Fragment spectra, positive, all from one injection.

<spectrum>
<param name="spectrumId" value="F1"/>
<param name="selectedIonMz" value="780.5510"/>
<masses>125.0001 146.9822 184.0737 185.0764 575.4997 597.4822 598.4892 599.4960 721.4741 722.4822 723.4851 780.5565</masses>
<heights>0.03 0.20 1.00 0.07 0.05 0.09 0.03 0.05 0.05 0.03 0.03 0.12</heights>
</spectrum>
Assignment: Main product ions: 575.4997 C35H68NaO4+, 146.9822 C2H5NaO4P+. Ion formula probably C42H80NNaO8P+. Class: Glycerophospholipids. Elutes at 7.2 min.

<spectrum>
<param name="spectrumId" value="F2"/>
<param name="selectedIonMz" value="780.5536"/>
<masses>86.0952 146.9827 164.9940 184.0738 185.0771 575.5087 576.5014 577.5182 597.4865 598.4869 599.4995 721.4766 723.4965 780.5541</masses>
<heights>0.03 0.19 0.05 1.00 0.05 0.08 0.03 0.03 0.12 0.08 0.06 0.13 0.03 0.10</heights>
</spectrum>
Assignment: Ion formula probably C42H80NNaO8P+. Elutes at 7.4 min.

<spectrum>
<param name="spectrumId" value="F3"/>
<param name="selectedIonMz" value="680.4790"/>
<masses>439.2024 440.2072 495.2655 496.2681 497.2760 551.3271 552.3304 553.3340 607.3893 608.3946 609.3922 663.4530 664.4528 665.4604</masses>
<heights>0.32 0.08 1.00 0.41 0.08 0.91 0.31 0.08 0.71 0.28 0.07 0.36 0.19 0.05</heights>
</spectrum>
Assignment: Likely Tris(2,4-di-tert-butylphenyl)phosphate, CC(C)(C)c1ccc(OP(=O)(Oc2ccc(C(C)(C)C)cc2C(C)(C)C)Oc2ccc(C(C)(C)C)cc2C(C)(C)C)c(C(C)(C)C)c1 (C42H63O4P, [M+NH4]+). Class: Organic phosphoric acids and derivatives. Elutes at 7.4 min.
Candidates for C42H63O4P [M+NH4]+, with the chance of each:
- 80% Tris(2,4-di-tert-butylphenyl)phosphate, CC(C)(C)c1ccc(OP(=O)(Oc2ccc(C(C)(C)C)cc2C(C)(C)C)Oc2ccc(C(C)(C)C)cc2C(C)(C)C)c(C(C)(C)C)c1
- 20% other

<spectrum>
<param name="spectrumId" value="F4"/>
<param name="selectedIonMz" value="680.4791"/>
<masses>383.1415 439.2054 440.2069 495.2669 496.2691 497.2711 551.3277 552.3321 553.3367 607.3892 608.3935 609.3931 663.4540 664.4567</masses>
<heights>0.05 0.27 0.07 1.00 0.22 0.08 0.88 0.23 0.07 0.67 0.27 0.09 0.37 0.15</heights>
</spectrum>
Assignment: Likely Tris(2,4-di-tert-butylphenyl)phosphate, CC(C)(C)c1ccc(OP(=O)(Oc2ccc(C(C)(C)C)cc2C(C)(C)C)Oc2ccc(C(C)(C)C)cc2C(C)(C)C)c(C(C)(C)C)c1 (C42H63O4P, [M+NH4]+). Class: Organic phosphoric acids and derivatives. Elutes at 7.4 min.
Candidates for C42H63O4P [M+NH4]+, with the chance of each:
- 80% Tris(2,4-di-tert-butylphenyl)phosphate, CC(C)(C)c1ccc(OP(=O)(Oc2ccc(C(C)(C)C)cc2C(C)(C)C)Oc2ccc(C(C)(C)C)cc2C(C)(C)C)c(C(C)(C)C)c1
- 20% other

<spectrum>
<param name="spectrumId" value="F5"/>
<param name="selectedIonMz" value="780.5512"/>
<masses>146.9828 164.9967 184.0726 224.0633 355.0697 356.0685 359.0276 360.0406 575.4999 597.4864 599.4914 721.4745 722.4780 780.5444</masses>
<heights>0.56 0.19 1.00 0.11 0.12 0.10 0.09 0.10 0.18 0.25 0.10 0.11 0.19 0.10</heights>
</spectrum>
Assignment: Likely the lipid PC 36:5 (C44H78NO8P, [M+H]+). Elutes at 7.6 min.

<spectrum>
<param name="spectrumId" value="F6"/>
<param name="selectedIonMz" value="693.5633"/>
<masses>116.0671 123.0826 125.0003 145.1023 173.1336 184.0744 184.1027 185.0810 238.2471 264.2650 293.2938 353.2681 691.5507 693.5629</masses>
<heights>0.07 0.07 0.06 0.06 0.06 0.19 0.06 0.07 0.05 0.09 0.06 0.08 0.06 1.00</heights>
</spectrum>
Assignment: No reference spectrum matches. No formula scored well. Low-mass fragments fit 173.1336 C13H17+, 145.1023 C11H13+. Elutes at 7.6 min.

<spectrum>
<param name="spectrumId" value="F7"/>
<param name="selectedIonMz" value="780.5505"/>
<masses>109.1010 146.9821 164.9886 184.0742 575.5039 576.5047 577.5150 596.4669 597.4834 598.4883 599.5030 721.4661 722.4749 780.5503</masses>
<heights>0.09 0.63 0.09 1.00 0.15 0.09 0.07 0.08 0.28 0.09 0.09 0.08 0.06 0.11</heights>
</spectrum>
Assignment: Ion formula probably C42H80NNaO8P+. Class: Glycerophospholipids. Elutes at 7.9 min.

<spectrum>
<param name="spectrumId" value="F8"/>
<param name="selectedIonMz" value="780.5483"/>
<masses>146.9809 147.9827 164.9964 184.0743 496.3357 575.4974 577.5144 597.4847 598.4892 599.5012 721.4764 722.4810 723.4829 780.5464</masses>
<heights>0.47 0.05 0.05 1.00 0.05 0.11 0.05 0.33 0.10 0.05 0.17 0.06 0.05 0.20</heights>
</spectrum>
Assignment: Ion formula probably C42H80NNaO8P+. Class: Glycerophospholipids. Elutes at 7.9 min.

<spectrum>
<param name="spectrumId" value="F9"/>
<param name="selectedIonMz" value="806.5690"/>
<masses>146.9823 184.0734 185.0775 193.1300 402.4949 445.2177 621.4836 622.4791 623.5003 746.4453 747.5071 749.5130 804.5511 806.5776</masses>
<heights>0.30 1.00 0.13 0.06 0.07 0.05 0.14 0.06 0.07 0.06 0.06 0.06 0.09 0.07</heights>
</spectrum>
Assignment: Likely the lipid PC 38:6 (C46H80NO8P, [M+H]+). Elutes at 7.9 min.

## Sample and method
Sample origin: Mus musculus
Acquired on: impact
Genotype: ApoE knockout
Material: feces
Title: ApoE-Knockout Mice Hypoxia Antibiotics
Keywords: Fecal, Mouse, Hypoxia
MassIVE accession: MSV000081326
